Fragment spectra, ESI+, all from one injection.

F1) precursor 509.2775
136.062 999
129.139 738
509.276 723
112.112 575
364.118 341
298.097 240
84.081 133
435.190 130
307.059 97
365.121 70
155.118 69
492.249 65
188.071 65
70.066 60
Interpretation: Tentative composition C28H37N4O5+. This scan alone may not settle the call. (p = 0.68). Retention 65 s.
Peaks:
- 70.066: C4H8N+
- 84.081: C5H10N+
- 112.112: C7H14N+
- 129.139: C7H17N2+
- 155.118: C8H15N2O+
- 188.071: C11H10NO2+
- 298.097: C16H14N2O4+•
- 307.059: C18H11O5+
- 364.118: C21H18NO5+ (C7H19N3 lost)
- 435.190: C25H27N2O5+ (C3H10N2 lost)
- 492.249: C28H34N3O5+ (NH3 lost)
- 509.276: C28H37N4O5+ (precursor)

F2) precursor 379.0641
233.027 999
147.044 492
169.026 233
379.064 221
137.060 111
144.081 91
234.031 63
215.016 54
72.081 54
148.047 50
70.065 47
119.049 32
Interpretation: Tentatively Coumaroyl + C6H9O8, O=C(C=Cc1ccc(O)cc1)OC(C(=O)O)C(O)C(O)C(O)C(=O)O (C15H16O10, [M+Na]+). (p = 0.64). Retention 76 s.
Peaks:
- 137.060: C8H9O2+
- 147.044: C9H7O2+
- 169.026: C9H6NaO2+
- 215.016: C6H8NaO7+ (C9H8O3 lost)
- 233.027: C6H10NaO8+ (C9H6O2 lost)
- 379.064: C15H16NaO10+ (precursor)
Chance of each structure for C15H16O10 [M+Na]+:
- Coumaroyl + C6H9O8, O=C(C=Cc1ccc(O)cc1)OC(C(=O)O)C(O)C(O)C(O)C(=O)O (0.64)
- other (0.36)

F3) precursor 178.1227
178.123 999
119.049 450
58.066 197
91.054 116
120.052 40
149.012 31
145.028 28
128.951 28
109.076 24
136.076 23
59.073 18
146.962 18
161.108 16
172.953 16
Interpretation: Likely trimethyl(phenacyl)azanium, C[N+](C)(C)CC(=O)c1ccccc1 (C11H16NO, [M]+). This scan alone may not settle the call. (p = 0.72). Retention 69 s.
Peaks:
- 58.066: C3H8N+ dimethyliminium
- 91.054: C7H7+ (C4H9NO lost)
- 119.049: C8H7O+ (*CC(=O)c1ccccc1)
- 136.076: C8H10NO+ (C3H6 lost)
- 178.123: C11H16NO+ (precursor)
Chance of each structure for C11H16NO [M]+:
- trimethyl(phenacyl)azanium, C[N+](C)(C)CC(=O)c1ccccc1 (0.72)
- other (0.28)

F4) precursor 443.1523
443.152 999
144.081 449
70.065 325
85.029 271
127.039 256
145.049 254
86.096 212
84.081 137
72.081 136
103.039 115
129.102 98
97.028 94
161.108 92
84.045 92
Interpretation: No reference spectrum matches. Candidate ion formulas, none certain: C16H23N6O9+ (100% of fragment height). Small ions: 161.108 C10H13N2+, 144.081 C10H10N+, 103.039 C4H7O3+, 86.096 C5H12N+, 85.029 C4H5O2+, 84.081 C5H10N+, 84.045 C4H6NO+, 72.081 C4H10N+, 70.065 C4H8N+. Often a marker: 86.096 (leucine or isoleucine immonium), 84.081 (lysine or pipecolate immonium), 84.045 (glutamate or glutamine fragment); isomers are possible. Retention 79 s.

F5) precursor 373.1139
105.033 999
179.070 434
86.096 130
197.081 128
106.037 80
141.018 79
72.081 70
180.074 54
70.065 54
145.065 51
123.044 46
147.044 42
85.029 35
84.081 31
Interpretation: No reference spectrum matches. Candidate ion formulas, none certain: C17H17N4O6+ (97% of fragment height). Precursor loses C6H8O6 to 197.081. Small ions: 86.096 C5H12N+, 72.081 C4H10N+, 70.065 C4H8N+. Retention 127 s.

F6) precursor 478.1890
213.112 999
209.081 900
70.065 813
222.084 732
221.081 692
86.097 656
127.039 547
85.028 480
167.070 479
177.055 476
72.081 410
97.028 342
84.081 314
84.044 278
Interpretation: Tentative composition C20H32NO12+. This scan alone may not settle the call. (p = 0.84). Retention 124 s.
Peaks:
- 85.028: C4H5O2+
- 97.028: C5H5O2+
- 127.039: C6H7O3+
- 167.070: C9H11O3+
- 177.055: C10H9O3+
- 209.081: C11H13O4+
- 213.112: C11H17O4+
- 221.081: C12H13O4+

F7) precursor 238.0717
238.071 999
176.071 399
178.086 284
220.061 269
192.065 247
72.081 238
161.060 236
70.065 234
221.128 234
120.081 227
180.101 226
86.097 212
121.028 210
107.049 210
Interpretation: Tentative composition C11H12NO5+. (p = 0.80). Retention 82 s.
Peaks:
- 70.065: C4H8N+ (C7H4O5 lost)
- 107.049: C7H7O+ (C4H5NO4 lost)
- 120.081: C8H10N+ (C3H2O5 lost)
- 121.028: C7H5O2+ (C4H7NO3 lost)
- 161.060: C10H9O2+ (CH3NO3 lost)
- 176.071: C10H10NO2+ (CH2O3 lost)
- 192.065: C10H10NO3+ (CH2O2 lost)
- 220.061: C11H10NO4+ (H2O lost)
- 238.071: C11H12NO5+ (precursor)

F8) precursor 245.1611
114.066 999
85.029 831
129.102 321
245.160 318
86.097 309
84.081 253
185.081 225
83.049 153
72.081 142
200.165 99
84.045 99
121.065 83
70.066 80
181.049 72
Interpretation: Ion C10H21N4O3+, likely [M+H]+ of C10H20N4O3; structure open. Class: Carboxylic acids and derivatives. This scan alone may not settle the call. (p = 0.85). Retention 76 s.
Peaks:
- 70.066: C4H8N+ (C6H13N3O3 lost)
- 72.081: C4H10N+ (C6H11N3O3 lost)
- 83.049: C5H7O+ (C5H14N4O2 lost)
- 84.045: C4H6NO+ (C6H15N3O2 lost)
- 84.081: C5H10N+ (C5H11N3O3 lost)
- 85.029: C4H5O2+ (C6H16N4O lost)
- 86.097: C5H12N+ (C5H9N3O3 lost)
- 114.066: C4H8N3O+ (C6H13NO2 lost)
- 121.065: C8H9O+ (C2H12N4O2 lost)
- 129.102: C6H13N2O+ (C4H8N2O2 lost)
- 245.160: C10H21N4O3+ (precursor)
Chance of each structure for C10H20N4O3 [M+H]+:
- CCC(C)C(NC(=O)CN(C)C(=N)N)C(=O)O (0.09)
- CC(C)CC(NC(=O)CN(C)C(=N)N)C(=O)O (0.08)
- other (0.83)

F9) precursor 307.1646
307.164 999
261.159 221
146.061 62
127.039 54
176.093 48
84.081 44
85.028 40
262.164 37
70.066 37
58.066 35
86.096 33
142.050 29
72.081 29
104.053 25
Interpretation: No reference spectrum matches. Candidate ion formulas, none certain: C16H23N2O4+ (78% of fragment height). Top candidate: [M+H]+ of C16H22N2O4. Assuming C16H23N2O4+: fragments: 261.159 C15H21N2O2+, 146.061 C9H8NO+, 142.050 C6H8NO3+, 127.039 C6H7O3+, 86.096 C5H12N+, 85.028 C4H5O2+, 84.081 C5H10N+, 72.081 C4H10N+, 70.066 C4H8N+, 58.066 C3H8N+. Precursor loses CH2O2 to 261.159. Retention 50 s.

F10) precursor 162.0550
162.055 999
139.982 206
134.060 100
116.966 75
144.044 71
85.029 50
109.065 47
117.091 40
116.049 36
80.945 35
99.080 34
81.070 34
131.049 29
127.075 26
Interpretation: Ion C9H8NO2+, likely [M+H]+ of C9H7NO2; structure open. Retention 96 s.

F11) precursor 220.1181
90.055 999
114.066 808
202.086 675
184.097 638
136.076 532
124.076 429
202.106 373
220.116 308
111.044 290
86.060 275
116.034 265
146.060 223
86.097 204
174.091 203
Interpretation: Likely pantothenic acid, CC(C)(CO)C(O)C(=O)NCCC(=O)O (C9H17NO5, [M+H]+). (p = 0.82). Retention 47 s.
Peaks:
- 86.060: C4H8NO+ (C5H10O4 lost)
- 86.097: C5H12N+ (C4H6O5 lost)
- 90.055: C3H8NO2+ (C6H10O3 lost)
- 111.044: C6H7O2+ (C3H11NO3 lost)
- 116.034: C4H6NO3+ (*C(=O)NCCC(=O)O)
- 124.076: C7H10NO+ (C2H8O4 lost)
- 136.076: C8H10NO+ (CH8O4 lost)
- 184.097: C9H14NO3+ (2 H2O lost)
- 202.106: C9H16NO4+ (H2O lost)
- 220.116: C9H18NO5+ (precursor)
Chance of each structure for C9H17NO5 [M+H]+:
- pantothenic acid, CC(C)(CO)C(O)C(=O)NCCC(=O)O (0.82)
- 3-[(2,5-dihydroxy-4-methylpentanoyl)amino]propanoic acid, CC(CO)CC(O)C(=O)NCCC(=O)O (0.03)
- 3-[(2,4-dihydroxy-4-methylpentanoyl)amino]propanoic acid, CC(C)(O)CC(O)C(=O)NCCC(=O)O (0.03)
- other (0.12)

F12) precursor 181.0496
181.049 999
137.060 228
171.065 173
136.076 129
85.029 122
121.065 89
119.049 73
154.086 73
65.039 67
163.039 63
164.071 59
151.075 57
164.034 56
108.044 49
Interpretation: Tentatively Syringic acid, COc1cc(C(=O)O)cc(OC)c1O (C9H10O5, [M+H-H2O]+). (p = 0.51). Retention 41 s.
Peaks:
- 65.039: C5H5+ (C4H4O4 lost)
- 85.029: C4H5O2+ (C5H4O2 lost)
- 119.049: C8H7O+ (CH2O3 lost)
- 137.060: C8H9O2+ (CO2 lost)
- 163.039: C9H7O3+ (H2O lost)
- 181.049: C9H9O4+ (precursor)
Chance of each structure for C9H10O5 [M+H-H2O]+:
- Syringic acid, COc1cc(C(=O)O)cc(OC)c1O (0.51)
- other (0.49)

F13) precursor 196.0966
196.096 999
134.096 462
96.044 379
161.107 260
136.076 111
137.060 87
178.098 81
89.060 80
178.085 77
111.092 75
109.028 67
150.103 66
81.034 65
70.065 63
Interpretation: Tentative composition C10H14NO3+. (p = 0.89). Retention 39 s.
Peaks:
- 70.065: C4H8N+ (C6H6O3 lost)
- 81.034: C5H5O+ (C5H9NO2 lost)
- 89.060: C4H9O2+ (C6H5NO lost)
- 96.044: C5H6NO+ (C5H8O2 lost)
- 109.028: C6H5O2+ (C4H9NO lost)
- 134.096: C9H12N+ (CH2O3 lost)
- 136.076: C8H10NO+ (C2H4O2 lost)
- 137.060: C8H9O2+ (C2H5NO lost)
- 178.085: C10H12NO2+ (H2O lost)
- 196.096: C10H14NO3+ (precursor)

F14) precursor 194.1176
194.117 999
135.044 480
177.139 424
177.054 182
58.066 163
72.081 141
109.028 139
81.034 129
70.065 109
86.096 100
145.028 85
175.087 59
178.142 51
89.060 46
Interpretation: Ion C11H16NO2+, likely [M+H]+ of C11H15NO2; structure open. (p = 0.80). Retention 83 s.
Peaks:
- 58.066: C3H8N+ (C8H8O2 lost)
- 70.065: C4H8N+ (C7H8O2 lost)
- 72.081: C4H10N+ (C7H6O2 lost)
- 81.034: C5H5O+ (C6H11NO lost)
- 86.096: C5H12N+ (C6H4O2 lost)
- 109.028: C6H5O2+ (C5H11N lost)
- 135.044: C8H7O2+ (C3H9N lost)
- 194.117: C11H16NO2+ (precursor)

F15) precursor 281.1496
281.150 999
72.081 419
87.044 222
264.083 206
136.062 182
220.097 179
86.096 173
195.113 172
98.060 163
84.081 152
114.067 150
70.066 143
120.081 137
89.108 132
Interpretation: Ion C14H21N2O4+, likely [M+H]+ of C14H20N2O4; structure open. (p = 0.75). Retention 48 s.
Peaks:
- 70.066: C4H8N+
- 72.081: C4H10N+
- 84.081: C5H10N+ (C9H11NO4 lost)
- 86.096: C5H12N+ (C9H9NO4 lost)
- 87.044: C4H7O2+ (C10H14N2O2 lost)
- 89.108: C4H13N2+ (C10H8O4 lost)
- 98.060: C5H8NO+ (C9H13NO3 lost)
- 120.081: C8H10N+ (C6H11NO4 lost)
- 195.113: C10H15N2O2+ (C4H6O2 lost)
- 220.097: C12H14NO3+ (C2H7NO lost)
- 281.150: C14H21N2O4+ (precursor)

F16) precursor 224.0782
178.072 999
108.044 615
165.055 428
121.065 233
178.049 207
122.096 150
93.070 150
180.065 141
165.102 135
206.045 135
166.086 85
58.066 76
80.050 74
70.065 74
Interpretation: Tentative composition C8H10N5O3+. The call may need more than this one scan. (p = 0.74). Retention 45 s.
Peaks:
- 70.065: C4H8N+ (C4H2N4O3 lost)
- 80.050: C5H6N+ (C3H4N4O3 lost)
- 108.044: C6H6NO+ (C2H4N4O2 lost)
- 178.049: C7H6N4O2+•
- 178.072: C7H8N5O+ (CH2O2 lost)
Chance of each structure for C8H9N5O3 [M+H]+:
- 2-[(6-oxo-1,7-dihydropurin-2-yl)amino]propanoic acid, CC(Nc1nc2nc[nH]c2c(=O)[nH]1)C(=O)O (0.27)
- N2-Carboxyethyl-guanine, O=C(O)CCNc1nc2nc[nH]c2c(=O)[nH]1 (0.15)
- other (0.58)

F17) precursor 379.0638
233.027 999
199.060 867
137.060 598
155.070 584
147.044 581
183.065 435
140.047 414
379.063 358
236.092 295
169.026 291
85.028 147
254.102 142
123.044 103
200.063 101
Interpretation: Likely Coumaroyl + C6H9O8, O=C(C=Cc1ccc(O)cc1)OC(C(=O)O)C(O)C(O)C(O)C(=O)O (C15H16O10, [M+Na]+). (p = 0.76). Retention 65 s.
Peaks:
- 85.028: C4H5O2+
- 123.044: C7H7O2+
- 137.060: C8H9O2+
- 140.047: C7H8O3+•
- 147.044: C9H7O2+ coumaroyl acylium
- 155.070: C8H11O3+
- 169.026: C9H6NaO2+
- 183.065: C9H11O4+ (C6H5NaO6 lost)
- 199.060: C9H11O5+ (C6H5NaO5 lost)
- 233.027: C6H10NaO8+ (C9H6O2 lost)
- 379.063: C15H16NaO10+ (precursor)
Chance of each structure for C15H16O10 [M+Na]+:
- Coumaroyl + C6H9O8, O=C(C=Cc1ccc(O)cc1)OC(C(=O)O)C(O)C(O)C(O)C(=O)O (0.76)
- other (0.24)

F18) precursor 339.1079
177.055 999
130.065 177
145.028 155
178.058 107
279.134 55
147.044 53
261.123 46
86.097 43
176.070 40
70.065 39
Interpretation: [M+H-H2O]+ of C16H20O9; a weak lead is COc1cc(C=CC(=O)OC2C(O)OC(CO)C(O)C2O)ccc1O or something close to it. (p = 0.52). Retention 105 s.
Peaks:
- 145.028: C9H5O2+ (C7H14O6 lost)
- 147.044: C9H7O2+ (C7H12O6 lost)
- 177.055: C10H9O3+ (C6H10O5 lost)

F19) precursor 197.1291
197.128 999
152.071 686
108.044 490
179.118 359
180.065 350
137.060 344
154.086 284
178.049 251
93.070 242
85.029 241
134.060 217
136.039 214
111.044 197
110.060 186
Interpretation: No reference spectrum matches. Candidate ion formulas, none certain: C10H17N2O2+ (77% of fragment height). Assuming C10H17N2O2+: fragments: 179.118 C10H15N2O+, 154.086 C8H12NO2+, 152.071 C8H10NO2+, 137.060 C8H9O2+, 134.060 C8H8NO+, 111.044 C6H7O2+, 110.060 C6H8NO+, 108.044 C6H6NO+, 93.070 C7H9+, 85.029 C4H5O2+. Precursor loses H2O to 179.118, C2H7N to 152.071. Retention 79 s.

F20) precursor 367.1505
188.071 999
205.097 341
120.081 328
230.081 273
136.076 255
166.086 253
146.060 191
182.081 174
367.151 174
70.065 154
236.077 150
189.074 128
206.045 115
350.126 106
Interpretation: [M+H]+ of C17H22N2O7; a weak lead is 1-beta-D-Glucopyranosyl-L-tryptophan, NC(Cc1cn(C2OC(CO)C(O)C(O)C2O)c2ccccc12)C(=O)O or something close to it. (p = 0.51). Retention 34 s.
Peaks:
- 70.065: C4H8N+
- 120.081: C8H10N+
- 136.076: C8H10NO+
- 146.060: C9H8NO+
- 166.086: C9H12NO2+
- 182.081: C9H12NO3+ (C8H11NO4 lost)
- 188.071: C11H10NO2+ (C6H13NO5 lost)
- 205.097: C11H13N2O2+ (C6H10O5 lost)
- 206.045: C10H8NO4+ (C7H15NO3 lost)
- 230.081: C13H12NO3+ (C4H11NO4 lost)
- 236.077: C8H14NO7+ (C9H9N lost)
- 367.151: C17H23N2O7+ (precursor)

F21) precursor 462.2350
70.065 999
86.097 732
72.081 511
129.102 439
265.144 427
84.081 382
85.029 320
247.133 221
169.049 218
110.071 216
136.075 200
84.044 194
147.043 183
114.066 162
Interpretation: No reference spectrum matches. No formula scored well. Small ions: 86.097 C5H12N+, 85.029 C4H5O2+, 84.081 C5H10N+, 84.044 C4H6NO+, 72.081 C4H10N+, 70.065 C4H8N+. Often a marker: 86.097 (leucine or isoleucine immonium), 84.081 (lysine or pipecolate immonium), 84.044 (glutamate or glutamine fragment); isomers are possible. Retention 98 s.

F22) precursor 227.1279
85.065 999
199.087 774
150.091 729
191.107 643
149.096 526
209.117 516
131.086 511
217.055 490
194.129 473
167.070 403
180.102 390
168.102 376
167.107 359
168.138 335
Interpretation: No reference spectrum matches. No formula scored well. Precursor loses H2O to 209.117, 2 H2O to 191.107, C2H4O2 to 167.107. Retention 121 s.

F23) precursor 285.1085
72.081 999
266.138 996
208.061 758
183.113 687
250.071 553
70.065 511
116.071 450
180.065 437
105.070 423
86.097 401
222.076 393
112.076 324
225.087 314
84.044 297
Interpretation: Tentative composition C12H17N2O6+. This scan alone may not settle the call. (p = 0.88). Retention 47 s.
Peaks:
- 70.065: C4H8N+
- 72.081: C4H10N+
- 84.044: C4H6NO+
- 86.097: C5H12N+ (C7H5NO6 lost)
- 105.070: C8H9+ (C4H8N2O6 lost)
- 112.076: C6H10NO+ (C6H7NO5 lost)
- 116.071: C5H10NO2+ (C7H7NO4 lost)
- 180.065: C9H10NO3+ (C3H7NO3 lost)
- 183.113: C9H15N2O2+ (C3H2O4 lost)
- 208.061: C10H10NO4+ (C2H7NO2 lost)
- 222.076: C11H12NO4+ (CH5NO2 lost)
- 225.087: C10H13N2O4+ (C2H4O2 lost)
- 250.071: C12H12NO5+ (H2O + NH3 lost)

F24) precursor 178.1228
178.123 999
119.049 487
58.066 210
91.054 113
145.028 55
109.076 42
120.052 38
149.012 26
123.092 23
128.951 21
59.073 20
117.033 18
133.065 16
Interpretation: Ion formula C11H16NO+; adduct and structure open. This scan alone may not settle the call. (p = 0.98). Retention 79 s.
Peaks:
- 58.066: C3H8N+ (C8H8O lost)
- 91.054: C7H7+ (C4H9NO lost)
- 119.049: C8H7O+ (C3H9N lost)
- 178.123: C11H16NO+ (precursor)
Chance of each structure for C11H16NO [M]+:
- (2-formylphenyl)methyl-trimethylazanium, C[N+](C)(C)Cc1ccccc1C=O (0.14)
- trimethyl(phenacyl)azanium, C[N+](C)(C)CC(=O)c1ccccc1 (0.08)
- (3-formylphenyl)methyl-trimethylazanium, C[N+](C)(C)Cc1cccc(C=O)c1 (0.05)
- other (0.73)

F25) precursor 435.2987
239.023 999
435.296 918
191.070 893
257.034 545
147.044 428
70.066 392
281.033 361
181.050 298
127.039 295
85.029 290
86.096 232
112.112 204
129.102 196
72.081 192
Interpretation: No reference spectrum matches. No formula scored well. Small ions: 112.112 C7H14N+, 86.096 C5H12N+, 85.029 C4H5O2+, 72.081 C4H10N+, 70.066 C4H8N+. Often a marker: 86.096 (leucine or isoleucine immonium), 70.066 (proline immonium); isomers are possible. Retention 74 s.

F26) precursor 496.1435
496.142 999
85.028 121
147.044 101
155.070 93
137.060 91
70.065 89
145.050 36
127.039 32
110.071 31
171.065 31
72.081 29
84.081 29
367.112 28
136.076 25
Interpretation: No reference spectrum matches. No formula scored well. Small ions: 85.028 C4H5O2+, 84.081 C5H10N+, 72.081 C4H10N+, 70.065 C4H8N+. Often a marker: 84.081 (lysine or pipecolate immonium), 70.065 (proline immonium); isomers are possible. Retention 71 s.

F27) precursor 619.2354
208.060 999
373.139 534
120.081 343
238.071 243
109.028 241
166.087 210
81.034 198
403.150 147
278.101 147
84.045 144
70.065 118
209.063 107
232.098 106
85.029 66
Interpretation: Ion C26H39N2O15+, likely [M+H]+ of C26H38N2O15; structure open. (p = 0.74). Retention 80 s.
Peaks:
- 70.065: C4H8N+
- 81.034: C5H5O+
- 84.045: C4H6NO+
- 85.029: C4H5O2+
- 109.028: C6H5O2+
- 120.081: C8H10N+
- 166.087: C9H12NO2+
- 208.060: C10H10NO4+
- 232.098: C13H14NO3+
- 238.071: C11H12NO5+
- 278.101: C14H16NO5+
- 373.139: C16H23NO9+•

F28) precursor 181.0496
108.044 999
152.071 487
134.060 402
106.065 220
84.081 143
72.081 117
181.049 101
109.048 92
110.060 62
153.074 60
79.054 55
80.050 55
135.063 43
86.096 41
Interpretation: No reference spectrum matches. No formula scored well. Small ions: 79.054 C6H7+. Retention 80 s.

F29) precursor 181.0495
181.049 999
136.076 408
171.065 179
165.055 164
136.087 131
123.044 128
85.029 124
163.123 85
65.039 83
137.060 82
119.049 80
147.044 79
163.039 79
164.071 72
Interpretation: Ion formula C9H9O4+; adduct and structure open. Retention 52 s.

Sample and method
Source: Mus musculus
Acquired on: Q Exactive
Preparation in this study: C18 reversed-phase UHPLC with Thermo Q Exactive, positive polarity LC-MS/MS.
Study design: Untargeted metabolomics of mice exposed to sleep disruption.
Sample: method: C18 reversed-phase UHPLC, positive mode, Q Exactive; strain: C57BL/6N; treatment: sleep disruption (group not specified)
Dataset: ONR MouseStudy
Repository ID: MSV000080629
